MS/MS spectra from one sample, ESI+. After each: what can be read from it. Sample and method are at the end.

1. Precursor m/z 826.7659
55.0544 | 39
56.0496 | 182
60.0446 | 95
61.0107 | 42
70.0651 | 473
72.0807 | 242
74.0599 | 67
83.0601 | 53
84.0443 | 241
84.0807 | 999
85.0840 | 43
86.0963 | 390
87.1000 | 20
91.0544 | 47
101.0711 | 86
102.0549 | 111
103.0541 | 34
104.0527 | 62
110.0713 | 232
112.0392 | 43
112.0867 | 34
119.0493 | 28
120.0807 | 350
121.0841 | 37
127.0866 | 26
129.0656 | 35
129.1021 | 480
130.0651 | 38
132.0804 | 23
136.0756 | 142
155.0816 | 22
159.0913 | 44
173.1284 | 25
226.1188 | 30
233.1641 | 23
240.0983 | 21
By mass alone: 136.0756 C8H10NO+, 110.0713 C5H8N3+, 102.0549 C4H8NO2+, 101.0711 C4H9N2O+, 86.0963 C5H12N+, 84.0807 C5H10N+, 84.0443 C4H6NO+, 83.0601 C4H7N2+, 74.0599 C3H8NO+, 72.0807 C4H10N+, 70.0651 C4H8N+, 60.0446 C2H6NO+, 56.0496 C3H6N+. Commonly read as 110.0713 (histidine immonium), 86.0963 (leucine or isoleucine immonium), 84.0807 (lysine or pipecolate immonium), though other structures fit. tR 280 s.

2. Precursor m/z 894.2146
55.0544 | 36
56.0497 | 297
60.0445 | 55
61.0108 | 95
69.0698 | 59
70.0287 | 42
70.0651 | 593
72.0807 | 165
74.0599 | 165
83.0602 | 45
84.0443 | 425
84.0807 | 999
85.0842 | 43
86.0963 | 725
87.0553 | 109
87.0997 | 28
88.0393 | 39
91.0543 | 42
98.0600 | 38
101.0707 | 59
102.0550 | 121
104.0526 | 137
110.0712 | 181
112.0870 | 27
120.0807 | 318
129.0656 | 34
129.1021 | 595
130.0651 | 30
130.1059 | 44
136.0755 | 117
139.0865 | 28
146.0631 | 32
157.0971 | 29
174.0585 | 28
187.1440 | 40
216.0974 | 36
By mass alone: 136.0755 C8H10NO+, 110.0712 C5H8N3+, 102.0550 C4H8NO2+, 101.0707 C4H9N2O+, 87.0553 C3H7N2O+, 86.0963 C5H12N+, 84.0807 C5H10N+, 84.0443 C4H6NO+, 74.0599 C3H8NO+, 72.0807 C4H10N+, 70.0651 C4H8N+, 69.0698 C5H9+, 60.0445 C2H6NO+, 56.0497 C3H6N+. Commonly read as 110.0712 (histidine immonium), 86.0963 (leucine or isoleucine immonium), 84.0807 (lysine or pipecolate immonium), though other structures fit. tR 288 s.

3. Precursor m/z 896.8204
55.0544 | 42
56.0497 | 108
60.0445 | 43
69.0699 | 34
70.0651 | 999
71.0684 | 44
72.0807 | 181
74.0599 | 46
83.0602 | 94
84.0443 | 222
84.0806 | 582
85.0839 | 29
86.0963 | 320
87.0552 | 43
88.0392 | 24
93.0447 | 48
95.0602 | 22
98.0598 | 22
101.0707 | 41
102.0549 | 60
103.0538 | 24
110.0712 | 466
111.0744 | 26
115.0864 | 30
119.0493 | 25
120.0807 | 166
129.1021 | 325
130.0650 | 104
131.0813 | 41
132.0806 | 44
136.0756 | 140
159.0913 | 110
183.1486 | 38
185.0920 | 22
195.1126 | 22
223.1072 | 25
By mass alone: 159.0913 C10H11N2+, 136.0756 C8H10NO+, 130.0650 C9H8N+, 110.0712 C5H8N3+, 102.0549 C4H8NO2+, 86.0963 C5H12N+, 84.0806 C5H10N+, 84.0443 C4H6NO+, 83.0602 C4H7N2+, 72.0807 C4H10N+, 70.0651 C4H8N+, 56.0497 C3H6N+. Commonly read as 110.0712 (histidine immonium), 86.0963 (leucine or isoleucine immonium), 84.0806 (lysine or pipecolate immonium), though other structures fit. tR 288 s.

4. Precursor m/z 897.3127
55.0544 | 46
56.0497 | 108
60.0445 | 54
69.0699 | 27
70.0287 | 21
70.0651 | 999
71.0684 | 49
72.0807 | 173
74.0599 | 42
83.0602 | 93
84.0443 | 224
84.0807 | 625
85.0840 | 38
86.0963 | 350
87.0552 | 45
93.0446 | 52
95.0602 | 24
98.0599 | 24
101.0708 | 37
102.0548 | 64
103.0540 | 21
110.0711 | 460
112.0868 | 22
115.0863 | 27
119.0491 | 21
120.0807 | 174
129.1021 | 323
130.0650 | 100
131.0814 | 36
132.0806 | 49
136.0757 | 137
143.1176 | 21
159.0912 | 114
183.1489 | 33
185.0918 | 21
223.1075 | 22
By mass alone: 159.0912 C10H11N2+, 136.0757 C8H10NO+, 130.0650 C9H8N+, 110.0711 C5H8N3+, 102.0548 C4H8NO2+, 93.0446 C5H5N2+, 86.0963 C5H12N+, 84.0807 C5H10N+, 84.0443 C4H6NO+, 83.0602 C4H7N2+, 72.0807 C4H10N+, 70.0651 C4H8N+, 60.0445 C2H6NO+, 56.0497 C3H6N+. Commonly read as 110.0711 (histidine immonium), 86.0963 (leucine or isoleucine immonium), 84.0807 (lysine or pipecolate immonium), though other structures fit. tR 288 s.

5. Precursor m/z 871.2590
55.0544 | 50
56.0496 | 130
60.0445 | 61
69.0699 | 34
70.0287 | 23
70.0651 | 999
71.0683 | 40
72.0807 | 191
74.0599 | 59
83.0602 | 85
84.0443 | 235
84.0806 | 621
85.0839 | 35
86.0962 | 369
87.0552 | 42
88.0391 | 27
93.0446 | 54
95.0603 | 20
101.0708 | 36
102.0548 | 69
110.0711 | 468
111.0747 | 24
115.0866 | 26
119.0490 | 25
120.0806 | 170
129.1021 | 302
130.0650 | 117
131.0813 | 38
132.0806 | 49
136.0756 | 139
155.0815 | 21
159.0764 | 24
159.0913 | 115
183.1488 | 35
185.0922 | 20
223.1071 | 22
By mass alone: 159.0913 C10H11N2+, 136.0756 C8H10NO+, 130.0650 C9H8N+, 110.0711 C5H8N3+, 102.0548 C4H8NO2+, 93.0446 C5H5N2+, 86.0962 C5H12N+, 84.0806 C5H10N+, 84.0443 C4H6NO+, 83.0602 C4H7N2+, 74.0599 C3H8NO+, 72.0807 C4H10N+, 70.0651 C4H8N+, 60.0445 C2H6NO+, 56.0496 C3H6N+. Commonly read as 110.0711 (histidine immonium), 86.0962 (leucine or isoleucine immonium), 84.0806 (lysine or pipecolate immonium), though other structures fit. tR 289 s.

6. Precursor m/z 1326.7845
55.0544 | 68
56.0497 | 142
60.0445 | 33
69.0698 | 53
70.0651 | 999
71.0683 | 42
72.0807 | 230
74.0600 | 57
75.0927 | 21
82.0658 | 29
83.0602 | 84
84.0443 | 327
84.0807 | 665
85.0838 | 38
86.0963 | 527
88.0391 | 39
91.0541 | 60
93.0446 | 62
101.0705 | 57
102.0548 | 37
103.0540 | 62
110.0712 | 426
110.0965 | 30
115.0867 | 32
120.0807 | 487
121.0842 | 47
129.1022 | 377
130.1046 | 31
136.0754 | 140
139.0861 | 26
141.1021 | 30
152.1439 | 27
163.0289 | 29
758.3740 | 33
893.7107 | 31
By mass alone: 136.0754 C8H10NO+, 110.0712 C5H8N3+, 103.0540 C8H7+, 101.0705 C4H9N2O+, 93.0446 C5H5N2+, 91.0541 C7H7+, 86.0963 C5H12N+, 84.0807 C5H10N+, 84.0443 C4H6NO+, 83.0602 C4H7N2+, 74.0600 C3H8NO+, 72.0807 C4H10N+, 70.0651 C4H8N+, 69.0698 C5H9+, 56.0497 C3H6N+, 55.0544 C4H7+. Commonly read as 110.0712 (histidine immonium), 86.0963 (leucine or isoleucine immonium), 84.0807 (lysine or pipecolate immonium), though other structures fit. tR 289 s.

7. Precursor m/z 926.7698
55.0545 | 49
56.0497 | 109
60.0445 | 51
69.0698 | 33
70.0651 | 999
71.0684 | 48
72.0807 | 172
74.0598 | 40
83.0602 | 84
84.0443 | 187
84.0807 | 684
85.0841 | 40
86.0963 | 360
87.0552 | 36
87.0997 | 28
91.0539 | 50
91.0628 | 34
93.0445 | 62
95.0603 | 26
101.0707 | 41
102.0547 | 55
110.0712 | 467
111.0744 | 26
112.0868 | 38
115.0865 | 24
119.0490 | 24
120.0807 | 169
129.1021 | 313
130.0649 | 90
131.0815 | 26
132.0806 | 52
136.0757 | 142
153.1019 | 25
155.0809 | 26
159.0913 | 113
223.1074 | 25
By mass alone: 159.0913 C10H11N2+, 136.0757 C8H10NO+, 132.0806 C9H10N+, 130.0649 C9H8N+, 110.0712 C5H8N3+, 102.0547 C4H8NO2+, 93.0445 C5H5N2+, 86.0963 C5H12N+, 84.0807 C5H10N+, 84.0443 C4H6NO+, 83.0602 C4H7N2+, 72.0807 C4H10N+, 70.0651 C4H8N+, 60.0445 C2H6NO+, 56.0497 C3H6N+. Commonly read as 110.0712 (histidine immonium), 86.0963 (leucine or isoleucine immonium), 84.0807 (lysine or pipecolate immonium), though other structures fit. tR 289 s.

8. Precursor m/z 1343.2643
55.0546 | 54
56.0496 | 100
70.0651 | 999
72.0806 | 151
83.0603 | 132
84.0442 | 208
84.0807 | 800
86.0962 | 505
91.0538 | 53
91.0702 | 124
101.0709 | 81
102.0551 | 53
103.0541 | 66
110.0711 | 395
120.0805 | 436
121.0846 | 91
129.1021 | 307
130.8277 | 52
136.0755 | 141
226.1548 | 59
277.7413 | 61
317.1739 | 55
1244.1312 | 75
By mass alone: 136.0755 C8H10NO+, 110.0711 C5H8N3+, 103.0541 C8H7+, 102.0551 C4H8NO2+, 101.0709 C4H9N2O+, 91.0538 C7H7+, 86.0962 C5H12N+, 84.0807 C5H10N+, 84.0442 C4H6NO+, 83.0603 C4H7N2+, 72.0806 C4H10N+, 70.0651 C4H8N+, 56.0496 C3H6N+, 55.0546 C4H7+. Commonly read as 110.0711 (histidine immonium), 86.0962 (leucine or isoleucine immonium), 84.0807 (lysine or pipecolate immonium), though other structures fit. tR 291 s.

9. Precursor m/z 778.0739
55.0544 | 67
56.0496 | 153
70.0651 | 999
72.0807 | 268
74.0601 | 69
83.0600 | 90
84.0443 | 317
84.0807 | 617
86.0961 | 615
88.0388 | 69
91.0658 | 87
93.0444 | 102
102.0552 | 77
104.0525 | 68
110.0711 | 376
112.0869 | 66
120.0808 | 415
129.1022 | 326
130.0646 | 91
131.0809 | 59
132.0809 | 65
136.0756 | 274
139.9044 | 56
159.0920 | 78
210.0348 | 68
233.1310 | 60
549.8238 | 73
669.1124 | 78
By mass alone: 159.0920 C10H11N2+, 136.0756 C8H10NO+, 132.0809 C9H10N+, 131.0809 C5H11N2O2+, 130.0646 C9H8N+, 112.0869 C5H10N3+, 110.0711 C5H8N3+, 102.0552 C4H8NO2+, 93.0444 C5H5N2+, 88.0388 C3H6NO2+, 86.0961 C5H12N+, 84.0807 C5H10N+, 84.0443 C4H6NO+, 83.0600 C4H7N2+, 74.0601 C3H8NO+, 72.0807 C4H10N+, 70.0651 C4H8N+, 56.0496 C3H6N+, 55.0544 C4H7+. Commonly read as 136.0756 (tyrosine immonium), 110.0711 (histidine immonium), 86.0961 (leucine or isoleucine immonium), though other structures fit. tR 291 s.

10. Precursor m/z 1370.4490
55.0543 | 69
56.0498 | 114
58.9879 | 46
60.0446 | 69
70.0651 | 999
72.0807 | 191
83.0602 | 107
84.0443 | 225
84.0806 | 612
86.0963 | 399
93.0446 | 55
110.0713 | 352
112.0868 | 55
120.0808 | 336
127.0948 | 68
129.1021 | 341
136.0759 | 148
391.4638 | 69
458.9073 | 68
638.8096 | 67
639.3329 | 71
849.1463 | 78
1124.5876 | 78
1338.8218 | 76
By mass alone: 136.0759 C8H10NO+, 112.0868 C5H10N3+, 110.0713 C5H8N3+, 93.0446 C5H5N2+, 86.0963 C5H12N+, 84.0806 C5H10N+, 84.0443 C4H6NO+, 83.0602 C4H7N2+, 72.0807 C4H10N+, 70.0651 C4H8N+, 60.0446 C2H6NO+, 56.0498 C3H6N+, 55.0543 C4H7+. Commonly read as 110.0713 (histidine immonium), 86.0963 (leucine or isoleucine immonium), 84.0806 (lysine or pipecolate immonium), though other structures fit. tR 292 s.

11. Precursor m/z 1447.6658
55.0544 | 57 "C4H7+"
56.0496 | 126 "C3H6N+"
58.0024 | 23
69.0699 | 51 "C5H9+"
70.0651 | 999 "C4H8N+"
72.0807 | 239 "C4H10N+"
74.0599 | 49 "C3H8NO+"
83.0602 | 110 "C4H7N2+"
84.0443 | 273 "C4H6NO+"
84.0807 | 819 "C5H10N+"
85.0839 | 32
86.0963 | 488 "C5H12N+"
91.0540 | 80 "C7H7+"
93.0446 | 68 "C5H5N2+"
95.0601 | 31
102.0548 | 74 "C4H8NO2+"
103.0540 | 55 "C8H7+"
110.0712 | 407 "C5H8N3+"
110.0966 | 26
112.0867 | 36
115.0860 | 47 "C5H11N2O+"
120.0807 | 469
121.0842 | 33
129.0657 | 31
129.1021 | 308
136.0760 | 175 "C8H10NO+"
169.0975 | 32
181.0616 | 29
252.2006 | 26
309.7744 | 30
898.9069 | 32
900.6519 | 37
956.1723 | 30
1094.8623 | 33
1324.4355 | 30
1376.0364 | 30
Tentative composition C74H91N14O17+. tR 292 s.

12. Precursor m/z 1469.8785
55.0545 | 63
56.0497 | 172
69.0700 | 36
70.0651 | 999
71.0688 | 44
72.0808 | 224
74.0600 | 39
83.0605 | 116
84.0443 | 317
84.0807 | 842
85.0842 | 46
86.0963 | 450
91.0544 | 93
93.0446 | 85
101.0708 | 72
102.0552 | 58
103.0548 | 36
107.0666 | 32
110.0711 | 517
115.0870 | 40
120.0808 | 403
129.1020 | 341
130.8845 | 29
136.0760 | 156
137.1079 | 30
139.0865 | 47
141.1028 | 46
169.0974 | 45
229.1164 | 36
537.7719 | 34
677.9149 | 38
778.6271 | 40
By mass alone: 136.0760 C8H10NO+, 110.0711 C5H8N3+, 102.0552 C4H8NO2+, 101.0708 C4H9N2O+, 93.0446 C5H5N2+, 91.0544 C7H7+, 86.0963 C5H12N+, 84.0807 C5H10N+, 84.0443 C4H6NO+, 83.0605 C4H7N2+, 72.0808 C4H10N+, 70.0651 C4H8N+, 56.0497 C3H6N+, 55.0545 C4H7+. Commonly read as 136.0760 (tyrosine immonium), 110.0711 (histidine immonium), 86.0963 (leucine or isoleucine immonium), though other structures fit. tR 293 s.

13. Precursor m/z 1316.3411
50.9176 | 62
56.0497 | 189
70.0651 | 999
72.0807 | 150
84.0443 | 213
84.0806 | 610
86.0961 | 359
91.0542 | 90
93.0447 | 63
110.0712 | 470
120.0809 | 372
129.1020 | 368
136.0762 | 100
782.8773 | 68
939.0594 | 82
By mass alone: 136.0762 C8H10NO+, 110.0712 C5H8N3+, 93.0447 C5H5N2+, 91.0542 C7H7+, 86.0961 C5H12N+, 84.0806 C5H10N+, 84.0443 C4H6NO+, 72.0807 C4H10N+, 70.0651 C4H8N+, 56.0497 C3H6N+. Commonly read as 110.0712 (histidine immonium), 86.0961 (leucine or isoleucine immonium), 84.0806 (lysine or pipecolate immonium), though other structures fit. tR 294 s.

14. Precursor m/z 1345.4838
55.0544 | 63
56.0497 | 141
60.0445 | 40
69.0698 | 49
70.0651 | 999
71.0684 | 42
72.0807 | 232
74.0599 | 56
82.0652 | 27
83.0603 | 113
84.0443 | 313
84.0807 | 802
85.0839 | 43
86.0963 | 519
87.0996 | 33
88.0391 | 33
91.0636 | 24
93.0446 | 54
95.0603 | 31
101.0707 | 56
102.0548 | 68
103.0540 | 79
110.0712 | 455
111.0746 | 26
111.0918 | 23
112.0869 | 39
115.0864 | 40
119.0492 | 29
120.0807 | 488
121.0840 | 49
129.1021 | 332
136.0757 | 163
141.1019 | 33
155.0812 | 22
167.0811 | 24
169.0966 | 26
By mass alone: 136.0757 C8H10NO+, 110.0712 C5H8N3+, 103.0540 C8H7+, 102.0548 C4H8NO2+, 101.0707 C4H9N2O+, 93.0446 C5H5N2+, 86.0963 C5H12N+, 84.0807 C5H10N+, 84.0443 C4H6NO+, 83.0603 C4H7N2+, 74.0599 C3H8NO+, 72.0807 C4H10N+, 70.0651 C4H8N+, 56.0497 C3H6N+, 55.0544 C4H7+. Commonly read as 136.0757 (tyrosine immonium), 110.0712 (histidine immonium), 86.0963 (leucine or isoleucine immonium), though other structures fit. tR 294 s.

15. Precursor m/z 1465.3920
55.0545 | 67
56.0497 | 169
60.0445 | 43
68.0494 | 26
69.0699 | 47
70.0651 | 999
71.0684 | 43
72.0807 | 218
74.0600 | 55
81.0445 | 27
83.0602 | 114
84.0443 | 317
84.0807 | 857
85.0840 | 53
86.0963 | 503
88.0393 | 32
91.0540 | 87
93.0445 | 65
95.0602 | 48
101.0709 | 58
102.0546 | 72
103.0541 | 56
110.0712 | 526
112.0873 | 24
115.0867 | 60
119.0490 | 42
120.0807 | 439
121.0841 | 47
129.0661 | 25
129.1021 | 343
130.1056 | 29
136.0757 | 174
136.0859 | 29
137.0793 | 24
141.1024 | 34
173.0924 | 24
By mass alone: 136.0757 C8H10NO+, 115.0867 C5H11N2O+, 110.0712 C5H8N3+, 103.0541 C8H7+, 102.0546 C4H8NO2+, 101.0709 C4H9N2O+, 93.0445 C5H5N2+, 91.0540 C7H7+, 86.0963 C5H12N+, 84.0807 C5H10N+, 84.0443 C4H6NO+, 83.0602 C4H7N2+, 74.0600 C3H8NO+, 72.0807 C4H10N+, 70.0651 C4H8N+, 56.0497 C3H6N+, 55.0545 C4H7+. Commonly read as 136.0757 (tyrosine immonium), 110.0712 (histidine immonium), 86.0963 (leucine or isoleucine immonium), though other structures fit. tR 296 s.

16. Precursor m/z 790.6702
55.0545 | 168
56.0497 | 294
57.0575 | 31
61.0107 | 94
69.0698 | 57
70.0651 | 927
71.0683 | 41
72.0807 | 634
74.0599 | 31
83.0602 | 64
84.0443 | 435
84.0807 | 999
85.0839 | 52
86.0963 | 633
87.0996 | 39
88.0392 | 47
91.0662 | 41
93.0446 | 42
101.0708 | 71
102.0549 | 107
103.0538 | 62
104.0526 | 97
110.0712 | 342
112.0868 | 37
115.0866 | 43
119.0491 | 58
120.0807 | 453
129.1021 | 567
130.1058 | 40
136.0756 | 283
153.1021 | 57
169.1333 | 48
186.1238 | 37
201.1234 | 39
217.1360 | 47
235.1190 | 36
By mass alone: 153.1021 C8H13N2O+, 136.0756 C8H10NO+, 110.0712 C5H8N3+, 103.0538 C8H7+, 102.0549 C4H8NO2+, 101.0708 C4H9N2O+, 86.0963 C5H12N+, 84.0807 C5H10N+, 84.0443 C4H6NO+, 83.0602 C4H7N2+, 72.0807 C4H10N+, 70.0651 C4H8N+, 69.0698 C5H9+, 56.0497 C3H6N+, 55.0545 C4H7+. Commonly read as 136.0756 (tyrosine immonium), 110.0712 (histidine immonium), 86.0963 (leucine or isoleucine immonium), though other structures fit. tR 296 s.

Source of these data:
Source: Mus musculus
Instrument: Q Exactive
This injection: material: liver; extract: 70% methanol
Dataset: BAAT knockout mouse metabolome
Keywords: Mouse, bile acid, BAAT
Accession: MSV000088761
